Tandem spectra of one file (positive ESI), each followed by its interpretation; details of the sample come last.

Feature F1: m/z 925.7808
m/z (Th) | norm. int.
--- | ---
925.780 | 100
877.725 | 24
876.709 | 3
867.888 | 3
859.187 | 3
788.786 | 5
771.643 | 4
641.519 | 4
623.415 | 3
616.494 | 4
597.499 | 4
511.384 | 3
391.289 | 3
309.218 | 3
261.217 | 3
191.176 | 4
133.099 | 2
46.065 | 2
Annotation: Small ions: 46.065 C2H8N+.

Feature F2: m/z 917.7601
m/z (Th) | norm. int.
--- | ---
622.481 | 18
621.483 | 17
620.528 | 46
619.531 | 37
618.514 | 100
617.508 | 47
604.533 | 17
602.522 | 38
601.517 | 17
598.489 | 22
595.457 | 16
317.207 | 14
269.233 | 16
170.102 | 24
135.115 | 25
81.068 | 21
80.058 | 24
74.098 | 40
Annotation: Small ions: 170.102 C6H12N5O+.

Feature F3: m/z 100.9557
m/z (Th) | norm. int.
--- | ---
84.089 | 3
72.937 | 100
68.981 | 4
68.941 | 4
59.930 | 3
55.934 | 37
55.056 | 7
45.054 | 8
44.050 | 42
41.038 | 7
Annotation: Precursor loses CH3NO to 55.934.

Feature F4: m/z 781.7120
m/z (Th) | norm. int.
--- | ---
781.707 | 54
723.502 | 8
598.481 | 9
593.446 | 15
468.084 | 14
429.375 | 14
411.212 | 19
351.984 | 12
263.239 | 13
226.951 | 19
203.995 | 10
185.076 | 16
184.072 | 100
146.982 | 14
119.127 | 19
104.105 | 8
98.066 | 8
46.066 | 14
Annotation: Small ions: 46.066 C2H8N+.

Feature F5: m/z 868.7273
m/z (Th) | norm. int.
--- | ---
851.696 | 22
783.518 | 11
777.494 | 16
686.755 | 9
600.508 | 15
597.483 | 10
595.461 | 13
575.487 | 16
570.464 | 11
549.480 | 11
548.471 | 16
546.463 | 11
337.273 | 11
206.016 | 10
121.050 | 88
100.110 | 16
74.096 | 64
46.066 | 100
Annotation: Precursor loses NH3 to 851.696. Small ions: 74.096 C4H12N+, 46.066 C2H8N+.

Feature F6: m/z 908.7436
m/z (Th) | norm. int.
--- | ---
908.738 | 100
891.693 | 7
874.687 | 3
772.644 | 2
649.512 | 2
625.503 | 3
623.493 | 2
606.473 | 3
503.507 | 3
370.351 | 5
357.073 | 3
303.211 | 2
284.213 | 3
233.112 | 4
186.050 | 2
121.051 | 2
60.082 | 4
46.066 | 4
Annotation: Small ions: 60.082 C3H10N+, 46.066 C2H8N+.

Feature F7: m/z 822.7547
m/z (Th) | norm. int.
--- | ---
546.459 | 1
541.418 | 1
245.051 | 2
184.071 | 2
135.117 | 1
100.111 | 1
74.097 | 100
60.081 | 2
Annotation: Best ion formula, uncertain: C51H100NO6+.

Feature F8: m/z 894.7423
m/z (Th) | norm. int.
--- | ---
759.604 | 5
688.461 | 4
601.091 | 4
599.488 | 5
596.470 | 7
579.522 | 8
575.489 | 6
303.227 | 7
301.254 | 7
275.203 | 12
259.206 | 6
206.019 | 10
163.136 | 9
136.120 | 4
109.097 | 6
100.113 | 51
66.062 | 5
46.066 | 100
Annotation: Small ions: 100.113 C6H14N+, 46.066 C2H8N+.

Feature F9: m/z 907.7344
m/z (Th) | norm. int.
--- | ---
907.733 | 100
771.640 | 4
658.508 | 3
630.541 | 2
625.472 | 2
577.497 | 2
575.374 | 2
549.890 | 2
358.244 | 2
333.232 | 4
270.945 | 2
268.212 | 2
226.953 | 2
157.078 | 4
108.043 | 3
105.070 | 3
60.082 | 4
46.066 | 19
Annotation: Small ions: 105.070 C8H9+, 60.082 C3H10N+, 46.066 C2H8N+.

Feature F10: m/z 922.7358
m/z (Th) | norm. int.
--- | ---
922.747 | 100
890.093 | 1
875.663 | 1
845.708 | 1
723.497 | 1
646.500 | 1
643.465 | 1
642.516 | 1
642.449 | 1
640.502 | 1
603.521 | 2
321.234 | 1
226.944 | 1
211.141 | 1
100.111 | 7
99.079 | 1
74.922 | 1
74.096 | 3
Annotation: Small ions: 100.111 C6H14N+, 74.096 C4H12N+.

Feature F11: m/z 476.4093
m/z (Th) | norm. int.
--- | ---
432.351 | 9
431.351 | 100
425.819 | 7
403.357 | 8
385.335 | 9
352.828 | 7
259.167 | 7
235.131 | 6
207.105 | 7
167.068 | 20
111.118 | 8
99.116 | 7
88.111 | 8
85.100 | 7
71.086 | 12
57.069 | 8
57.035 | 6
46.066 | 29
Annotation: Best ion formula, uncertain: C30H54NO3+.
Peaks: m/z 46.066 C2H8N+; m/z 57.035 C3H5O+; m/z 57.069 C4H9+; m/z 71.086 C5H11+; m/z 85.100 C6H13+; m/z 88.111 C5H14N+; m/z 99.116 C7H15+; m/z 111.118 C8H15+; m/z 235.131 C14H19O3+; m/z 259.167 C17H23O2+; m/z 403.357 C27H47O2+ (C3H7NO lost); m/z 431.351 C28H47O3+ (C2H7N lost)

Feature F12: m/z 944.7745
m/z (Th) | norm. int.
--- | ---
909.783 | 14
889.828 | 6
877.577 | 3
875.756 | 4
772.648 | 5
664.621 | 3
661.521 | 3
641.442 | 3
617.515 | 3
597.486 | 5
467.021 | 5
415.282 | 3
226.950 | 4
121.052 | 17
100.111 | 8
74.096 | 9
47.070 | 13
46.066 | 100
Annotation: Small ions: 100.111 C6H14N+, 74.096 C4H12N+, 46.066 C2H8N+.

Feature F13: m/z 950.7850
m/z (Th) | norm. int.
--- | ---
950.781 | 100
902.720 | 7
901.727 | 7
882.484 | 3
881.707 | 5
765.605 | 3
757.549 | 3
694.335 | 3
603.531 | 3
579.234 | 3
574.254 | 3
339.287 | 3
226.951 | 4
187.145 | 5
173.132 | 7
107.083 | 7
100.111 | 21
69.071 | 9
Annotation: Small ions: 173.132 C13H17+, 100.111 C6H14N+, 69.071 C5H9+.

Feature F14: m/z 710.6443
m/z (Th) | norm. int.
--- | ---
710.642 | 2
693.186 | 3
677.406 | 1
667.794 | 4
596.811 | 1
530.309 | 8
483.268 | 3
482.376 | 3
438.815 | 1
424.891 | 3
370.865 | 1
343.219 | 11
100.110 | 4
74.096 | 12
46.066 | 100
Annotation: Small ions: 74.096 C4H12N+, 46.066 C2H8N+.

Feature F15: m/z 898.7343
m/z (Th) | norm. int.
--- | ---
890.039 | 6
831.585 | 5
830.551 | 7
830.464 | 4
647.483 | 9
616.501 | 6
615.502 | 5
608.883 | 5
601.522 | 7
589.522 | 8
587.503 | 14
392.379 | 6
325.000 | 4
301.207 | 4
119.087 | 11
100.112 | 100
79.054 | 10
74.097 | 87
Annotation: Small ions: 100.112 C6H14N+, 74.097 C4H12N+.

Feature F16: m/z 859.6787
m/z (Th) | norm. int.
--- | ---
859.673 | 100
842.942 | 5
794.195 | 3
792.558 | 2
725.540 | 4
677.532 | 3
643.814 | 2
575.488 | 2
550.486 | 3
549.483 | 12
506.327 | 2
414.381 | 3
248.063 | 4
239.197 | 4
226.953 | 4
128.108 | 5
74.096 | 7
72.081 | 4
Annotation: Small ions: 128.108 C7H14NO+, 74.096 C4H12N+, 72.081 C4H10N+.

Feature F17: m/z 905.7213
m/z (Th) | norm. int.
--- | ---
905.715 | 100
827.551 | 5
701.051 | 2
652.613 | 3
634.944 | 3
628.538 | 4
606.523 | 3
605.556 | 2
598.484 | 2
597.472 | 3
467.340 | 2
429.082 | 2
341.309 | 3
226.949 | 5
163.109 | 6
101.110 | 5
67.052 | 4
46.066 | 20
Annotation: Small ions: 46.066 C2H8N+.

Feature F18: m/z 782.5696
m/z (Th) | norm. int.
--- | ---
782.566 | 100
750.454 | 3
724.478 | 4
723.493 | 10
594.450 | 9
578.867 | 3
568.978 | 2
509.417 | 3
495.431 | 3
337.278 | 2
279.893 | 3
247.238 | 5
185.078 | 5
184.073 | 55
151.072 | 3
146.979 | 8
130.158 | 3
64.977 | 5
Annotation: Best ion formula, uncertain: C44H81NO8P+. Class: Glycerophospholipids.
Peaks: m/z 130.158 C8H20N+; m/z 184.073 C5H15NO4P+; m/z 509.417 C31H57O5+; m/z 594.450 C31H65NO7P+; m/z 723.493 C41H72O8P+ (C3H9N lost); m/z 782.566 precursor

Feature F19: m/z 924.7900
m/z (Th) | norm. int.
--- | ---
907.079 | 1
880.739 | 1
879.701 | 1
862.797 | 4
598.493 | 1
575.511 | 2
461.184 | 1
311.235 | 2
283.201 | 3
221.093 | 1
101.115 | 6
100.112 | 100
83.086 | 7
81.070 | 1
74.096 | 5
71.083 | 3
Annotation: Small ions: 100.112 C6H14N+, 83.086 C6H11+.

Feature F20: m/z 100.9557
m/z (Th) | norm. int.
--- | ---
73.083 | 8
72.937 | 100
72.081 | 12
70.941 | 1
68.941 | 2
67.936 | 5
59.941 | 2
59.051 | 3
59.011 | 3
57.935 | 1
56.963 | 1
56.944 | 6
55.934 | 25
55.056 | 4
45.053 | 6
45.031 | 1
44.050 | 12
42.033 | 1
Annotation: Reads as inorganic or metal-containing ion.

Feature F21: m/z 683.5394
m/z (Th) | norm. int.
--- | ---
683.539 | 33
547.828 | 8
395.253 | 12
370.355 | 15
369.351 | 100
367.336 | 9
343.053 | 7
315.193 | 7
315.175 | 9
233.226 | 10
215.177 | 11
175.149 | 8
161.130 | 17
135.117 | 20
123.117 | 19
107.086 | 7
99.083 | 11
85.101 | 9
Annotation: Small ions: 135.117 C10H15+, 123.117 C9H15+, 107.086 C8H11+, 85.101 C6H13+.

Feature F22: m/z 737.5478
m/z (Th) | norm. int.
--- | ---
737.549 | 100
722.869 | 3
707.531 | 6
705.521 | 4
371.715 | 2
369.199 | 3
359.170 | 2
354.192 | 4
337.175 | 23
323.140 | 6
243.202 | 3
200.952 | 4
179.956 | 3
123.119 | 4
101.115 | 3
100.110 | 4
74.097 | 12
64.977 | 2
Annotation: Precursor loses CH4O to 705.521. Small ions: 74.097 C4H12N+.

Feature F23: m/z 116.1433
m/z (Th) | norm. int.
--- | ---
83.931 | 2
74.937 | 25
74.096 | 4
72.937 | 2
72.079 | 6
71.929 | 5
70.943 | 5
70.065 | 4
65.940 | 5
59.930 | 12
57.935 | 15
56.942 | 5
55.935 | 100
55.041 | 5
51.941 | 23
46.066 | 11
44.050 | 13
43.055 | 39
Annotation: C7H18N+; most likely C7H17N as [M+H]+. No structure assigned. Much of the strong signal is not assigned to this ion.

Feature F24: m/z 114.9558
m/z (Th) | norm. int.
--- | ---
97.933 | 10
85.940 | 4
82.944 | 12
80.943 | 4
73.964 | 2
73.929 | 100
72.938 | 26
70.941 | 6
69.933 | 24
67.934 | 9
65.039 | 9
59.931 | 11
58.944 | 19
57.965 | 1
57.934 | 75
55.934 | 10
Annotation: Reads as inorganic or metal-containing ion.

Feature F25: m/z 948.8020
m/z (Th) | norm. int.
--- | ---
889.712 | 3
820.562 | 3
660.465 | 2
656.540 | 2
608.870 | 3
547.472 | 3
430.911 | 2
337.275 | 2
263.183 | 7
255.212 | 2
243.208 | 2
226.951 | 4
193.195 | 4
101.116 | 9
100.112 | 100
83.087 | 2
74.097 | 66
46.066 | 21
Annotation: Small ions: 100.112 C6H14N+, 74.097 C4H12N+, 46.066 C2H8N+.

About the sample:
Sample origin: Homo sapiens
Instrument: 6545 Q-TOF LC/MS
Study: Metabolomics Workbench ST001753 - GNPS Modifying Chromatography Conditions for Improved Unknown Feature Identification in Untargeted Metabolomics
